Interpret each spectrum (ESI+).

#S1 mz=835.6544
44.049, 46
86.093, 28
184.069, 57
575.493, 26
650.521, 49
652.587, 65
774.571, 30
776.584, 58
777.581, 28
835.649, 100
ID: Precursor loses C3H9N to 776.584. Small ions: 44.049 C2H6N+. No formula scored well. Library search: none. RT 899 s. Collision energy 20.

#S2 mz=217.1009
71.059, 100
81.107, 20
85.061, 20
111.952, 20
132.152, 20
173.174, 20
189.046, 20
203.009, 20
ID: Precursor loses C5H8O4 to 85.061. Small ions: 71.059 C3H7N2+. No formula scored well. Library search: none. RT 899 s. Collision energy 20.

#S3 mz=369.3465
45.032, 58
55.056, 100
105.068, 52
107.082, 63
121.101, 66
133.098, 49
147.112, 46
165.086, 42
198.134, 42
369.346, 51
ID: Tentative composition C27H45+. A better scan would help confirm this. Much of the strong signal is not assigned to this ion. RT 899 s. Collision energy 20.

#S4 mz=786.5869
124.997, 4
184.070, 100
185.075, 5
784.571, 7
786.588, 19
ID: Tentative composition C44H85NO8P+. A better scan would help confirm this. (p = 0.83). RT 900 s. Collision energy 20.

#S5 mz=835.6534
111.080, 30 = C7H11O+
146.979, 54
181.097, 26
184.071, 35
650.580, 31
651.521, 43
652.591, 100
653.592, 28
776.578, 24
835.653, 82 = C47H93N2NaO6P+ precursor
ID: Likely the lipid SM 42:2;O2 (C47H93N2O6P, [M+Na]+). Another ion of the same compound would help confirm this. (p = 0.70). RT 900 s. Collision energy 20.

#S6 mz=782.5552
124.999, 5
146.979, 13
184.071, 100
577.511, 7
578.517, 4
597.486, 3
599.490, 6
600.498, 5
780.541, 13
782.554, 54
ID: Tentative composition C42H82NNaO8P+. Another ion of the same compound would help confirm this. (p = 0.82). RT 900 s. Collision energy 20.

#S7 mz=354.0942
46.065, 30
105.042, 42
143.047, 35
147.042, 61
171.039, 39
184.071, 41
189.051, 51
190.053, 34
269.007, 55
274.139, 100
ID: Precursor loses SO3 to 274.139. Small ions: 46.065 C2H8N+. Ranked ion formulas (unconfirmed): C11H20N3O8S+, score 0.19. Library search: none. RT 900 s. Collision energy 20.

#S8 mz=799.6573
96.928, 7
184.071, 100 = C5H15NO4P+
189.159, 7 = C9H21N2O2+
195.001, 10
443.251, 6
605.564, 6
654.595, 7
687.566, 6 = C40H80O6P+ (C6H12N2 lost)
697.478, 5
799.656, 19 = C46H92N2O6P+ precursor
ID: Tentative composition C46H92N2O6P+. (p = 0.58). RT 901 s. Collision energy 20.

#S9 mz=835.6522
86.095, 23 = C5H12N+
104.104, 25
184.071, 43
577.502, 29
650.578, 42
652.589, 100
653.586, 34
833.568, 37
833.605, 24
835.656, 73 = C47H93N2NaO6P+ precursor
ID: Tentatively the lipid SM 42:2;O2 (C47H93N2O6P, [M+Na]+). Another ion of the same compound would help confirm this. (p = 0.55). RT 901 s. Collision energy 20.

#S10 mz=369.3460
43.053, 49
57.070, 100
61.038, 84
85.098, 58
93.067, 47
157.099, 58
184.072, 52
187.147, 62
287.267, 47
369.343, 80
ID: Small ions: 57.070 C4H9+, 43.053 C3H7+. Ranked ion formulas (unconfirmed): C22H45N2O2+, score 0.48. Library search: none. RT 901 s. Collision energy 20.

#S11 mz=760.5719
124.998, 5 = C2H6O4P+
184.070, 100
185.075, 8
758.557, 12
760.573, 25 = C42H83NO8P+ precursor
ID: Tentative composition C42H83NO8P+. Likely class: Glycerophospholipids. A better scan would help confirm this. (p = 0.89). RT 901 s. Collision energy 20.

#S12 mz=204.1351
93.056, 15
103.053, 19 = C8H7+ (C5H11NO lost)
106.061, 19
120.080, 18 = C8H10N+ (C5H8O lost)
130.062, 11
135.040, 21
146.071, 15
188.104, 36 = C12H14NO+ (CH4 lost)
189.112, 38
204.137, 100 = C13H18NO+ precursor
ID: C13H18NO+; most likely C13H17NO as [M+H]+. No structure assigned. A better scan would help confirm this. (p = 0.79). RT 901 s. Collision energy 20.

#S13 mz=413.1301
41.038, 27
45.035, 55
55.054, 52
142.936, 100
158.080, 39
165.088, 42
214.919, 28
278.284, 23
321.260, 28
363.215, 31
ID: Small ions: 55.054 C4H7+, 45.035 C2H5O+, 41.038 C3H5+. No formula scored well. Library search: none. RT 902 s. Collision energy 20.

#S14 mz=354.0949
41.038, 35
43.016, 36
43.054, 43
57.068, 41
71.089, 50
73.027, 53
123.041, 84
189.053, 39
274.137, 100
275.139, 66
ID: Precursor loses SO3 to 274.137. Small ions: 73.027 C3H5O2+, 57.068 C4H9+, 43.054 C3H7+, 41.038 C3H5+. No formula scored well. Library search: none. RT 902 s. Collision energy 20.

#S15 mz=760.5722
124.998, 4
184.070, 100 = C5H15NO4P+
185.074, 4
758.559, 7
760.573, 26 = C42H83NO8P+ precursor
ID: C42H83NO8P+; most likely C42H82NO8P as [M+H]+. No structure assigned. Likely class: Glycerophospholipids. A better scan would help confirm this. (p = 0.83). RT 902 s. Collision energy 20.

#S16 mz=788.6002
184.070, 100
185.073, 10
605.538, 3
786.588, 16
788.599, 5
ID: Tentative composition C44H85NO8P+. What was isolated is the M+2 isotope of that ion. (p = 0.80) The spectrum may be mixed. RT 902 s. Collision energy 20.

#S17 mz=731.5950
86.095, 4 = C5H12N+
104.103, 4
123.115, 3
184.070, 100 = C5H15NO4P+
185.075, 7
186.073, 4
731.594, 10 = C41H84N2O6P+ precursor
ID: The ion is C41H84N2O6P+. A better scan would help confirm this. (p = 0.95). RT 902 s. Collision energy 20.

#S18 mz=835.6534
45.032, 33 = C2H5O+
146.978, 39
184.071, 100
577.507, 52
650.578, 39
652.588, 97
653.598, 63
776.578, 42
833.573, 36
835.656, 89 = C47H93N2NaO6P+ precursor
ID: Tentative composition C47H93N2NaO6P+. Another ion of the same compound would help confirm this. (p = 0.66). RT 902 s. Collision energy 20.

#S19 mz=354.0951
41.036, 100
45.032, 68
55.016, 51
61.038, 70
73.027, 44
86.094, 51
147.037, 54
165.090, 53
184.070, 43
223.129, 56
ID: Small ions: 86.094 C5H12N+, 73.027 C3H5O2+, 55.016 C3H3O+, 45.032 C2H5O+. No formula scored well. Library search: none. RT 902 s. Collision energy 20.

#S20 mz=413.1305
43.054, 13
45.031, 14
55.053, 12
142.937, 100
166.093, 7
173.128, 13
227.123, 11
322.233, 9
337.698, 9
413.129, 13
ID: Small ions: 55.053 C4H7+, 43.054 C3H7+. No formula scored well. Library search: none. RT 903 s. Collision energy 20.

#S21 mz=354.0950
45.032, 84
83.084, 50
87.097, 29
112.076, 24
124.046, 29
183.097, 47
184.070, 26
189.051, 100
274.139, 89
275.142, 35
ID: Precursor loses SO3 to 274.139. Small ions: 83.084 C6H11+, 45.032 C2H5O+. No formula scored well. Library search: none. RT 903 s. Collision energy 20.

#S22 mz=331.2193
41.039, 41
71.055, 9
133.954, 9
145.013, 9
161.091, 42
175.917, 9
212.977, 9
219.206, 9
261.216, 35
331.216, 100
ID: Small ions: 41.039 C3H5+. Ranked ion formulas (unconfirmed): C16H31N2O5+, score 0.39. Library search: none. RT 903 s. Collision energy 20.

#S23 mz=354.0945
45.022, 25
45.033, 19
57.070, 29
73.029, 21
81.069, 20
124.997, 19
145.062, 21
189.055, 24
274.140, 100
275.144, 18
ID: Precursor loses SO3 to 274.140. Small ions: 73.029 C3H5O2+, 57.070 C4H9+, 45.033 C2H5O+. Ranked ion formulas (unconfirmed): C11H20N3O8S+, score 0.17. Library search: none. RT 903 s. Collision energy 20.

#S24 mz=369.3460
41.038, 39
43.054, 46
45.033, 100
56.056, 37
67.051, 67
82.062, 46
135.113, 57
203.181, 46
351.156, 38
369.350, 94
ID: Small ions: 45.033 C2H5O+, 43.054 C3H7+, 41.038 C3H5+. No formula scored well. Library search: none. RT 903 s. Collision energy 20.

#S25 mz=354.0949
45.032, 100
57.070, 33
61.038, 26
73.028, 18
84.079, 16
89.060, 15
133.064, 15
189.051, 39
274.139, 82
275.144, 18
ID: Precursor loses SO3 to 274.139. Small ions: 89.060 C4H9O2+, 84.079 C5H10N+, 73.028 C3H5O2+, 57.070 C4H9+, 45.032 C2H5O+. Ranked ion formulas (unconfirmed): C11H20N3O8S+, score 0.26. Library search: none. RT 904 s. Collision energy 20.

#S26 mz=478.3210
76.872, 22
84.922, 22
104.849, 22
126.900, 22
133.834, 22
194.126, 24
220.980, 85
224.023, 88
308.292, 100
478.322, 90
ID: Tentative composition C24H49NO6P+. A better scan would help confirm this. RT 904 s. Collision energy 20.

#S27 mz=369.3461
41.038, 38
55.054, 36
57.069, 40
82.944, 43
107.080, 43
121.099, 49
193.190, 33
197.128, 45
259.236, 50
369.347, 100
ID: Small ions: 57.069 C4H9+, 55.054 C4H7+, 41.038 C3H5+. No formula scored well. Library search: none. RT 904 s. Collision energy 20.

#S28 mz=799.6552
71.073, 5
124.995, 6
146.979, 6
153.122, 6
162.950, 12
184.070, 100 = C5H15NO4P+
369.347, 6
654.567, 4
739.454, 4
799.654, 16
ID: Likely the lipid SM 41:2;O2 (C46H91N2O6P, [M+H]+). A better scan would help confirm this. (p = 0.87). RT 904 s. Collision energy 20.

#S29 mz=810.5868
86.095, 4
124.998, 8 = C2H6O4P+
184.071, 100 = C5H15NO4P+
185.072, 3
625.507, 3
782.554, 3
808.571, 6
810.589, 12 = C46H85NO8P+ precursor
ID: C46H85NO8P+; most likely C46H84NO8P as [M+H]+. No structure assigned. A better scan would help confirm this. (p = 0.86). RT 905 s. Collision energy 20.

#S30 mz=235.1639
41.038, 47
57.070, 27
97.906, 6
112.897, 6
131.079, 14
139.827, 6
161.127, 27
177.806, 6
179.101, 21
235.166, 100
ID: Precursor loses C4H8 to 179.101. Small ions: 57.070 C4H9+, 41.038 C3H5+. Ranked ion formulas (unconfirmed): C10H23N2O4+, score 0.40. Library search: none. RT 905 s. Collision energy 20.

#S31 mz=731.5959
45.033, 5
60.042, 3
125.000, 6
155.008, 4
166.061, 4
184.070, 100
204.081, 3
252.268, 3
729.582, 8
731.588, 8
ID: The ion is C41H84N2O6P+. RT 905 s. Collision energy 20.

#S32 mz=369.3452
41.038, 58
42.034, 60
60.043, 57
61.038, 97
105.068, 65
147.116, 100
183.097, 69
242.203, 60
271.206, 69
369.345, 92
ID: Small ions: 60.043 C2H6NO+, 42.034 C2H4N+, 41.038 C3H5+. No formula scored well. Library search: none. RT 905 s. Collision energy 20.

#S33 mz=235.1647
41.048, 18
57.069, 100 = C4H9+ (C11H14O2 lost)
103.090, 4
128.146, 4
179.106, 22 = C11H15O2+ (C4H8 lost)
186.205, 4
189.903, 4
235.167, 55 = C15H23O2+ precursor
ID: C15H23O2+; most likely C15H22O2 as [M+H]+. No structure assigned. A better scan would help confirm this. (p = 0.86). RT 906 s. Collision energy 20.
Structure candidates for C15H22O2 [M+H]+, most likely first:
  3,5-Ditert-butyl-4-hydroxybenzaldehyde, CC(C)(C)c1cc(C=O)cc(C(C)(C)C)c1O, p=0.13
  3,5-Di-tert-butylsalicylaldehyde, CC(C)(C)c1cc(C=O)c(O)c(C(C)(C)C)c1, p=0.11
  3,5-Di-tert-butylbenzoic acid, CC(C)(C)c1cc(C(=O)O)cc(C(C)(C)C)c1, p=0.05
  other, p=0.71

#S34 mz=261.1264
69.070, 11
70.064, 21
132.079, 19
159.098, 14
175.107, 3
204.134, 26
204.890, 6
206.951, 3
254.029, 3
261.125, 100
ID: Small ions: 70.064 C4H8N+, 69.070 C5H9+. No formula scored well. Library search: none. RT 906 s. Collision energy 20.

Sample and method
Organism: Homo sapiens
Mass spectrometer: Bruker TIMS tof MS
Preparation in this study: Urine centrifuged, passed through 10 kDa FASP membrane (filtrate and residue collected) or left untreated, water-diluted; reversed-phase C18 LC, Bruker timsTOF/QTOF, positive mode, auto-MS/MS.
Extract: untreated raw urine
Material: urine
Run details: factor: Metabolite peak Area; sample source: Urine; chromatography: Reversed phase; Bruker Intensity Solo 1.8 C18-2 (2.1 × 100 mm 1.8 μm 90 Å)
Study: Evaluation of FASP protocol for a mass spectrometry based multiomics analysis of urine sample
